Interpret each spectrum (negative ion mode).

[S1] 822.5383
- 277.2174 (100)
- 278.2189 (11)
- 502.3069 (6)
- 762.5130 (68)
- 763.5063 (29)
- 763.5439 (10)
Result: A weak lead: PC 36:6, C44H76NO8P, [M+HCOO]-. Eluted at 3.6 min. Collision energy 20.

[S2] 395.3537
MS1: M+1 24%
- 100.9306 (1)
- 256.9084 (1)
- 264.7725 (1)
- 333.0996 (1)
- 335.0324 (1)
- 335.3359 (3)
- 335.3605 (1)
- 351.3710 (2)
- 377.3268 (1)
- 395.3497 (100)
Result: Tentative composition C25H47O3-. A better scan would help confirm this. Eluted at 3.3 min. Collision energy 20.

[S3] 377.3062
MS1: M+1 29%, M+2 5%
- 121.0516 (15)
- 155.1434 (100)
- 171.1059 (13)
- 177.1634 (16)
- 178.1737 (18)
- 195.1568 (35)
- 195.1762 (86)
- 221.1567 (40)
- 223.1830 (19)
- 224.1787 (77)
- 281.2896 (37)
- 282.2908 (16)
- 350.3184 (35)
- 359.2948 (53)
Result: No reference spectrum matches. Formula candidates: C24H41O3- 0.91. Top candidate: [M-H]- of C24H42O3. If C24H41O3-: peaks explained: 359.2948 C24H39O2-, 221.1567 C14H21O2-, 195.1762 C13H23O-, 177.1634 C13H21-, 155.1434 C10H19O-. Precursor loses H2O to 359.2948. Eluted at 2.8 min. Collision energy 20.

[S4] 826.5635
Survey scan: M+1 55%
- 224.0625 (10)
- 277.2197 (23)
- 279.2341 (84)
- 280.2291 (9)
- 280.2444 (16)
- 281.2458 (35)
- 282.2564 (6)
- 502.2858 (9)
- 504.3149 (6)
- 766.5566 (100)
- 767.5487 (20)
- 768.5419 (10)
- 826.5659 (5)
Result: Tentative composition C45H81NO10P-. Likely class: Glycerophospholipids. Eluted at 4.0 min. Collision energy 20.
Peak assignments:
  277.2197 C18H29O2-
  279.2341 C18H31O2-
  280.2291 C17H30NO2-
  281.2458 C18H33O2-
  826.5659 C45H81NO10P- (precursor)

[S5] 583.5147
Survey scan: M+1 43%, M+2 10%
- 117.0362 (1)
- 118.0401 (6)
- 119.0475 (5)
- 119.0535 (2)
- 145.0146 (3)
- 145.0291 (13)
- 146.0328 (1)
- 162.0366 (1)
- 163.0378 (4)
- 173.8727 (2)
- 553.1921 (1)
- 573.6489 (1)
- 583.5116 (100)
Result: Ion formula C39H67O3-; adduct and structure open. A better scan would help confirm this. Eluted at 6.9 min. Collision energy 20.

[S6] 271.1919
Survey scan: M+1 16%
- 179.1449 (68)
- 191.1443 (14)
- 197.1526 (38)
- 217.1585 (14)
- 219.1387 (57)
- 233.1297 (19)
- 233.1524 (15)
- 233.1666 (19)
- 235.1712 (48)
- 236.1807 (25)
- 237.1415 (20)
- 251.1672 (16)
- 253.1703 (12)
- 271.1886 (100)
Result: Tentative composition C15H27O4-. Eluted at 0.4 min. Collision energy 20.
Peak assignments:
  179.1449 C12H19O- (loss of C3H8O3)
  191.1443 C13H19O- (loss of C2H8O3)
  197.1526 C12H21O2- (loss of C3H6O2)
  217.1585 C15H21O- (loss of 3 H2O)
  219.1387 C14H19O2- (loss of CH8O2)
  235.1712 C15H23O2- (loss of 2 H2O)
  271.1886 C15H27O4- (precursor)

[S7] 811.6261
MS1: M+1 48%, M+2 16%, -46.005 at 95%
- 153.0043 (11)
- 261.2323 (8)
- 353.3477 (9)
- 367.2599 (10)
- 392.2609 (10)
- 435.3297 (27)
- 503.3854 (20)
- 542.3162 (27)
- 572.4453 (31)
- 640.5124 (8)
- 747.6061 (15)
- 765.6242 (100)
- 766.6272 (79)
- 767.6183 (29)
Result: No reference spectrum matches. Formula: undetermined. Precursor loses CH2O2 to 765.6242, CH2O2 + H2O to 747.6061. Eluted at 5.5 min. Collision energy 20.

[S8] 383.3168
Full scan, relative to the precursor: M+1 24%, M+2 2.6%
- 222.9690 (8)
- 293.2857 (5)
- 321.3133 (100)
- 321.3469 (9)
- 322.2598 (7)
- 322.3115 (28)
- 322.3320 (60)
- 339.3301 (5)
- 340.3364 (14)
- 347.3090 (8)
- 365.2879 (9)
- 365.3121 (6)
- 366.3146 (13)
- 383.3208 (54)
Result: Tentative composition C23H43O4-. Likely class: Fatty Acyls. Eluted at 2.9 min. Collision energy 20.
Peak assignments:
  293.2857 C20H37O- (loss of C3H6O3)
  321.3133 C22H41O- (loss of CH2O3)
  339.3301 C22H43O2- (loss of CO2)
  383.3208 C23H43O4- (precursor)
Chance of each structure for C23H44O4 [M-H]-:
  Tricosanedioic acid, O=C(O)CCCCCCCCCCCCCCCCCCCCCC(=O)O, p=0.10
  not listed, p=0.90

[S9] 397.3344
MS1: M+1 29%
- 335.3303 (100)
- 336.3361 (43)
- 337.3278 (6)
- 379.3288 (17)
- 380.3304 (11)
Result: C24H45O4-; most likely C24H46O4 as [M-H]-. No structure assigned. Likely class: Fatty Acyls. Eluted at 3.1 min. Collision energy 20.
Peak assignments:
  335.3303 C23H43O- (loss of CH2O3)
Chance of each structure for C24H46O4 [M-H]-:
  Tetracosanedioic acid, O=C(O)CCCCCCCCCCCCCCCCCCCCCCC(=O)O, p=0.30
  10,13-dimethyldocosanedioic acid, CC(CCCCCCCCC(=O)O)CCC(C)CCCCCCCCC(=O)O, p=0.09
  not listed, p=0.61

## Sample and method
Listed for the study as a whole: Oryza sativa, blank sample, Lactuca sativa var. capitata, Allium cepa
Mass spectrometer: Waters Xevo G2 Q-Tof
Sample: organism: Laurus nobilis; tissue: leaf
Dataset: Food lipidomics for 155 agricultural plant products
